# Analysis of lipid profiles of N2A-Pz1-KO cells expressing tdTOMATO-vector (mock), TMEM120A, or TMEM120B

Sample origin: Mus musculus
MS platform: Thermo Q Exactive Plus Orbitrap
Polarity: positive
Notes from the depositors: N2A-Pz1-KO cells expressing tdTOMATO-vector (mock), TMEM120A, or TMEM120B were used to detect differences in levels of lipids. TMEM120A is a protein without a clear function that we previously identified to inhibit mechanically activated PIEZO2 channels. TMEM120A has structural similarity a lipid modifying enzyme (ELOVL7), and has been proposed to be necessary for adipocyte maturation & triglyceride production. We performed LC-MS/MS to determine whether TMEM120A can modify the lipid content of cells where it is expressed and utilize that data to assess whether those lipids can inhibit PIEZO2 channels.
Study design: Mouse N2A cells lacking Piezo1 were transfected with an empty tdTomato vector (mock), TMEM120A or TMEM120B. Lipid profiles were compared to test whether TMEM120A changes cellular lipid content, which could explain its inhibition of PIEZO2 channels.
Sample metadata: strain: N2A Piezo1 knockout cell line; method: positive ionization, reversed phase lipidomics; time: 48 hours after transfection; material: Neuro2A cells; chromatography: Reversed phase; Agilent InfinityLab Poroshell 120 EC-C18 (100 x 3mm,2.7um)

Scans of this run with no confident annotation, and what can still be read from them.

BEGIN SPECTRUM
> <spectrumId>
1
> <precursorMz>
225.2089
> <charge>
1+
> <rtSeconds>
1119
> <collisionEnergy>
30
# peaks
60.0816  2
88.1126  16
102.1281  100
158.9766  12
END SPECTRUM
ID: Small ions: 102.1281 C6H16N+, 88.1126 C5H14N+.

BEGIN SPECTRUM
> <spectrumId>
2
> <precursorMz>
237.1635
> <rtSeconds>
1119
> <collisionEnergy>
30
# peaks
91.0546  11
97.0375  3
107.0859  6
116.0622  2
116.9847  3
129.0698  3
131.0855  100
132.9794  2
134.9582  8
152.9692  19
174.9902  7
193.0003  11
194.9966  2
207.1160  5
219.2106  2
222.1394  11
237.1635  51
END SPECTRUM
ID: Best ion formula, uncertain: C18H21+. Confidence 0.70.
Assigned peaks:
91.0546 C7H7+
107.0859 C8H11+
131.0855 C10H11+
237.1635 C18H21+ (precursor)
Candidates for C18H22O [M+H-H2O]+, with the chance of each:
1,1-bis(3,5-dimethylphenyl)ethanol, Cc1cc(C)cc(C(C)(O)c2cc(C)cc(C)c2)c1 21%
1,1-bis(2,5-dimethylphenyl)ethanol, Cc1ccc(C)c(C(C)(O)c2cc(C)ccc2C)c1 4%
1,1-bis(2,6-dimethylphenyl)ethanol, Cc1cccc(C)c1C(C)(O)c1c(C)cccc1C 4%
not listed 71%

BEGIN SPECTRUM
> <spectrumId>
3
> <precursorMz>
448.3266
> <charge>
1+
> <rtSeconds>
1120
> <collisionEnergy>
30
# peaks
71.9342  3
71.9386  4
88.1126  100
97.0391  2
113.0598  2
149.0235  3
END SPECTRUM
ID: Small ions: 88.1126 C5H14N+. Tentative formulas, best first: C23H46NO7+, score 0.89.

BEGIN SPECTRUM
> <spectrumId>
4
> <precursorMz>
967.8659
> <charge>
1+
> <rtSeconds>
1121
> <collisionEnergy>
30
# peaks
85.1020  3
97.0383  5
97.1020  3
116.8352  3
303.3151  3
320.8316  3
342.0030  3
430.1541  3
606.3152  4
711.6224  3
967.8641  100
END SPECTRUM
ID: Ion formula C61H116NaO6+; adduct and structure open. Another ion of the same compound would help confirm this.

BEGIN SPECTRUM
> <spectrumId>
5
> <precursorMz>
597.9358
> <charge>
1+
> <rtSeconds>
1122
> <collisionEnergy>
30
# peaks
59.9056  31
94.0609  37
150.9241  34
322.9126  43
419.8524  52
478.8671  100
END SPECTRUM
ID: Likely inorganic or metal-containing ion. Confidence 0.65.

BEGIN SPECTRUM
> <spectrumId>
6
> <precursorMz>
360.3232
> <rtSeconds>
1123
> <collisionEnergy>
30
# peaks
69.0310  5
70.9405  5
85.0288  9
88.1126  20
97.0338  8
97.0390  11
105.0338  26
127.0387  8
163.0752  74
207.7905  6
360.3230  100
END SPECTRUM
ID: Ion formula C22H43NNaO+; adduct and structure open. Another ion of the same compound would help confirm this.

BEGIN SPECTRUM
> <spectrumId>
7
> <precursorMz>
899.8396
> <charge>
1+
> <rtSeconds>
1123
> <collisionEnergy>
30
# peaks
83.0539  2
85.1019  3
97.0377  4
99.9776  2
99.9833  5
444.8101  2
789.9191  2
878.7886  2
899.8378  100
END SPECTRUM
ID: Best ion formula, uncertain: C57H112NaO5+. Another ion of the same compound would help confirm this.

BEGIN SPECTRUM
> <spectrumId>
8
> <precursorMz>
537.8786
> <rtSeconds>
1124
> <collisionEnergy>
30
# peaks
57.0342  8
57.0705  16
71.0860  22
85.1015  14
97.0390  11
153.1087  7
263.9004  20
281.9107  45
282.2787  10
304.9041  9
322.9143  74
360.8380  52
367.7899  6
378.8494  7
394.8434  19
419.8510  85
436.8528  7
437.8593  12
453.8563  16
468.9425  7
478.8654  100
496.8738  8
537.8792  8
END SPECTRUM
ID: Likely inorganic or metal-containing ion. Confidence 0.80.
